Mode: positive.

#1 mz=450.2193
151.0391, 27 (C8H7O3+)
195.0657, 100 (C10H11O4+)
196.0698, 12
237.1569, 3
391.1400, 7 (C20H23O8+ loss of C3H9N)
450.2141, 3 (C23H32NO8+ (precursor))
C23H32NO8+; most likely C23H32NO8 as [M]+. No structure assigned. Likely class: Benzene and substituted derivatives. (p = 0.85). Retention 161 s.
Structure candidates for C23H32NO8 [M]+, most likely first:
COc1cc(C(O)C(CO)Oc2ccc(C(=O)OCC[N+](C)(C)C)cc2OC)ccc1O (in silico), p=20%
none of these, p=80%

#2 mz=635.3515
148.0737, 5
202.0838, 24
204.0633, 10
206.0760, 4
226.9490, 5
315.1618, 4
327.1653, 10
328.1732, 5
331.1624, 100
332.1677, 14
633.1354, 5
Ion formula probably C33H48N4NaO7+. This ion alone may not settle the call. (p = 0.53). Retention 275 s.

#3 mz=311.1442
83.0885, 5
107.0493, 100 (C7H7O+)
108.0532, 5
118.0648, 19 (C8H8N+)
130.0690, 5
132.0814, 7 (C9H10N+)
143.0742, 6
144.0813, 15 (C10H10N+)
146.0598, 71 (C9H8NO+)
147.0642, 8
159.0898, 7 (C10H11N2+)
188.0690, 14 (C11H10NO2+)
195.0879, 5
247.0757, 9 (C17H11O2+ loss of CH8N2O)
C18H19N2O3+; most likely C18H18N2O3 as [M+H]+. No structure assigned. (p = 0.97). Retention 208 s.
Structure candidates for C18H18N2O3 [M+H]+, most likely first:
O=C(O)C(Cc1c[nH]c2ccccc12)NCc1ccc(O)cc1, p=30%
none of these, p=70%

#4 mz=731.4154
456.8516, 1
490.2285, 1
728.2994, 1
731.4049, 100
Ion formula probably C31H64NaO17+. This ion alone may not settle the call. Retention 206 s.

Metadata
Organism: Homo sapiens
Mass spectrometer: maXis
Preparation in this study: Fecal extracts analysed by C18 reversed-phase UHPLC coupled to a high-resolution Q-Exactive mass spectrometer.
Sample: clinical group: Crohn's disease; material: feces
Data set: IBD Severity Part 2 Human Samples
Keywords: Human, IBD, Fecal, Serum
